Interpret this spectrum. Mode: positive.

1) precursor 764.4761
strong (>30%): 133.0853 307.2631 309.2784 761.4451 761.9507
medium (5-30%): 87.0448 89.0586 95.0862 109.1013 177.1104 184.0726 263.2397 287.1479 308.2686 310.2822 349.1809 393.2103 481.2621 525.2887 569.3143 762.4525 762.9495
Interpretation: By mass alone: 109.1013 C8H13+, 95.0862 C7H11+, 89.0586 C4H9O2+, 87.0448 C4H7O2+. RT = 475 s

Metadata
Source given for the study: food metagenome
Acquired on: maXis
Study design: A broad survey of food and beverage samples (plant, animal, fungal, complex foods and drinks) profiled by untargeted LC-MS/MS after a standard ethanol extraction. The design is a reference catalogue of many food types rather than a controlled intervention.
Run details: setting: solid material, frozen; extract: ethanol-water (19:1); material: Pepper_hot_chili_raw; food category: food_source_plant; method: C18 reverse phase UHPLC, ESI positive, Bruker maXis impact HD
Study: GFOP - Food - Beverage - Data set 1
Keywords: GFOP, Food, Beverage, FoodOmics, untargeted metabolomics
